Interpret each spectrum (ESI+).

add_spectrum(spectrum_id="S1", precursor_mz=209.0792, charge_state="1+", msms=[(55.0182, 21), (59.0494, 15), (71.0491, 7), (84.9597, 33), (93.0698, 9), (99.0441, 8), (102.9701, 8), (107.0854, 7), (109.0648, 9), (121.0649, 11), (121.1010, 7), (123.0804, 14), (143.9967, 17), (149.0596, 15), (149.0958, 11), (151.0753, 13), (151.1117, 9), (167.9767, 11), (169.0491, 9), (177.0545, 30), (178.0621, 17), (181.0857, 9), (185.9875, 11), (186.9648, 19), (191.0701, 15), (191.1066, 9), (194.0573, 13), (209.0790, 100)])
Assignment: Fragments with one fitting formula: 151.0753 C9H11O2+, 149.0958 C10H13O+, 123.0804 C8H11O+, 121.1010 C9H13+, 121.0649 C8H9O+, 109.0648 C7H9O+, 107.0854 C8H11+, 99.0441 C5H7O2+, 93.0698 C7H9+, 71.0491 C4H7O+, 59.0494 C3H7O+, 55.0182 C3H3O+. Retention time: 1.6 min.

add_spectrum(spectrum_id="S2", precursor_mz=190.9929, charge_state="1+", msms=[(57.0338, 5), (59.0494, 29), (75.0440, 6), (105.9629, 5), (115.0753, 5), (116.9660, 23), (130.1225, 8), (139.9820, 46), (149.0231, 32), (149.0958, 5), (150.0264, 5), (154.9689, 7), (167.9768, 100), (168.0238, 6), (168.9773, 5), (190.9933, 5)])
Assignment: Likely inorganic or metal-containing ion. Retention time: 1.6 min.

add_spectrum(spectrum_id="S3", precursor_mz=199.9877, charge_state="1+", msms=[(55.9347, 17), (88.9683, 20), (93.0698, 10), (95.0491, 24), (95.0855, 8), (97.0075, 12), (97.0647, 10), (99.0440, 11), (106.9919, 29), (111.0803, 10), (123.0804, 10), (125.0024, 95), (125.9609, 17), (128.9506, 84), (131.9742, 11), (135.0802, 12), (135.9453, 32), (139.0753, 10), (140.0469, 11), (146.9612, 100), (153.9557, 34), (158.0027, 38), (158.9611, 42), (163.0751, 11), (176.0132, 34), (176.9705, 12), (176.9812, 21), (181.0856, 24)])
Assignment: Likely iron adduct ion: FeC5H8N2O3+. Retention time: 1.6 min.

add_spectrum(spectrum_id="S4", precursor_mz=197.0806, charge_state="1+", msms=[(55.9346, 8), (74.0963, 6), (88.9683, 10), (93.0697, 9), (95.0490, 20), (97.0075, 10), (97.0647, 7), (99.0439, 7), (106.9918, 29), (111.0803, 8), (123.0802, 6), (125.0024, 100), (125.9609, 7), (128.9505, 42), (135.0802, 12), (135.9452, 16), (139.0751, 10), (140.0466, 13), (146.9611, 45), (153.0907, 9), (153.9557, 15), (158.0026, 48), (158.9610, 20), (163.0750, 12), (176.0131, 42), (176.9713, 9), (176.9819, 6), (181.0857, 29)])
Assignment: Ion C10H13O4+, likely [M+H]+ of C10H12O4; structure open. Much of the strong signal is not assigned to this ion. Retention time: 1.6 min.

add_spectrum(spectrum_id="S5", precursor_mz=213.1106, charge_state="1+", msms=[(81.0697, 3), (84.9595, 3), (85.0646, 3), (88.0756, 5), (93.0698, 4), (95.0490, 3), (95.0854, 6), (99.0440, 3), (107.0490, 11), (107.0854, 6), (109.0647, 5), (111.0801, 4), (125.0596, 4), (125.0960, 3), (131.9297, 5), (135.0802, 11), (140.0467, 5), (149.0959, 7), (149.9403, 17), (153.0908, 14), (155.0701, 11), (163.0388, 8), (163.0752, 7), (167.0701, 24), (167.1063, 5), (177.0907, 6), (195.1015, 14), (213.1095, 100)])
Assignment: Neutral losses: 2 H2O to 177.0907, CH2O2 to 167.1063. Fragments with one fitting formula: 155.0701 C8H11O3+, 149.0959 C10H13O+, 135.0802 C9H11O+, 125.0960 C8H13O+, 125.0596 C7H9O2+, 111.0801 C7H11O+, 109.0647 C7H9O+, 107.0854 C8H11+, 107.0490 C7H7O+, 99.0440 C5H7O2+, 95.0854 C7H11+, 95.0490 C6H7O+, 93.0698 C7H9+, 88.0756 C4H10NO+, 85.0646 C5H9O+, 81.0697 C6H9+. Retention time: 1.6 min.

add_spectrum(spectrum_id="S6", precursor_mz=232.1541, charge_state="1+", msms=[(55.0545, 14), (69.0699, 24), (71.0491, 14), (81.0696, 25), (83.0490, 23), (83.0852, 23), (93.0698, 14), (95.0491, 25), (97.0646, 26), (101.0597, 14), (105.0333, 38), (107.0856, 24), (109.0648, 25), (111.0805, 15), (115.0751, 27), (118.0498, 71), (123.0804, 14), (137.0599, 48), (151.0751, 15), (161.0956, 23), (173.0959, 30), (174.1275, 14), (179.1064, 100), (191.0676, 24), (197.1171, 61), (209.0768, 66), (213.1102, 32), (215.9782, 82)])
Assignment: Best ion formula, uncertain: C11H22NO4+. Retention time: 1.6 min.
Annotated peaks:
- m/z 197.1171 C11H17O3+ (H2O + NH3 lost)
- m/z 179.1064 C11H15O2+ (2 H2O + NH3 lost)
- m/z 161.0956 C11H13O+ (H9NO3 lost)
- m/z 151.0751 C9H11O2+ (C2H11NO2 lost)
- m/z 137.0599 C8H9O2+ (C3H13NO2 lost)
- m/z 123.0804 C8H11O+ (C3H11NO3 lost)
- m/z 115.0751 C6H11O2+ (C5H11NO2 lost)
- m/z 111.0805 C7H11O+ (C4H11NO3 lost)
- m/z 109.0648 C7H9O+ (C4H13NO3 lost)
- m/z 107.0856 C8H11+ (C3H11NO4 lost)
- m/z 105.0333 C7H5O+ (C4H17NO3 lost)
- m/z 101.0597 C5H9O2+ (C6H13NO2 lost)
- m/z 97.0646 C6H9O+ (C5H13NO3 lost)
- m/z 95.0491 C6H7O+ (C5H15NO3 lost)
- m/z 93.0698 C7H9+ (C4H13NO4 lost)
- m/z 83.0852 C6H11+ (C5H11NO4 lost)
- m/z 83.0490 C5H7O+ (C6H15NO3 lost)
- m/z 81.0696 C6H9+ (C5H13NO4 lost)
- m/z 71.0491 C4H7O+ (C7H15NO3 lost)
- m/z 69.0699 C5H9+ (C6H13NO4 lost)
- m/z 55.0545 C4H7+ (C7H15NO4 lost)

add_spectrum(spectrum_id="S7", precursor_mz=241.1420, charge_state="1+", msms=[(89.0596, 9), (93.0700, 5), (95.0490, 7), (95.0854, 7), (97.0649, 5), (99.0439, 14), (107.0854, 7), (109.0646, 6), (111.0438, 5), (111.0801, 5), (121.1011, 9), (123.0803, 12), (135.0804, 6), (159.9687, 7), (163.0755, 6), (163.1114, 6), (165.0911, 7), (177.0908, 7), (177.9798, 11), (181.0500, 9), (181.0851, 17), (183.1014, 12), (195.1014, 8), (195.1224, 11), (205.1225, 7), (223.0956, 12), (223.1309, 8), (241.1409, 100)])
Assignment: Neutral losses: H2O to 223.1309, C2H6O to 195.1014, C6H10O4 to 95.0854. Fragments with one fitting formula: 165.0911 C10H13O2+, 163.1114 C11H15O+, 135.0804 C9H11O+, 123.0803 C8H11O+, 121.1011 C9H13+, 111.0801 C7H11O+, 111.0438 C6H7O2+, 109.0646 C7H9O+, 107.0854 C8H11+, 99.0439 C5H7O2+, 97.0649 C6H9O+, 95.0854 C7H11+, 95.0490 C6H7O+, 93.0700 C7H9+, 89.0596 C4H9O2+. Retention time: 1.6 min.

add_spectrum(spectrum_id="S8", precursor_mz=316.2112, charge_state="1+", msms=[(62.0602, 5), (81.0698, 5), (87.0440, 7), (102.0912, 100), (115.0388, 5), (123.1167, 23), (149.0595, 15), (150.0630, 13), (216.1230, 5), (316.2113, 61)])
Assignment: Ion C16H30NO5+, likely [M+H]+ of C16H29NO5; structure open. Retention time: 1.6 min.
Candidates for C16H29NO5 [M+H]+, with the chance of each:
- 11% COC(=O)CCC(=O)OCCN1C(C)(C)CC(O)CC1(C)C
- 3% CC1(C)CC(OC(=O)CCCC(=O)O)CC(C)(C)N1CCO (in silico)
- 3% COC(=O)CCC(=O)OC1CC(C)(C)N(CCO)C(C)(C)C1 (in silico)
- 83% none of these
Annotated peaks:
- m/z 316.2113 C16H30NO5+ (precursor)
- m/z 216.1230 C10H18NO4+ (C6H12O lost)
- m/z 149.0595 C9H9O2+ (C7H21NO3 lost)
- m/z 123.1167 C9H15+ (C7H15NO5 lost)
- m/z 115.0388 C5H7O3+
- m/z 102.0912 C5H12NO+
- m/z 87.0440 C4H7O2+
- m/z 81.0698 C6H9+
- m/z 62.0602 C2H8NO+

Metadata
Source given for the study: built environment
Instrument: Q Exactive
Sample: material: cloth surface swab; surface location: floor_by_exit; extract: 50% ethanol; method: C18 positive ESI Q Exactive Plus; setting: research building
Study: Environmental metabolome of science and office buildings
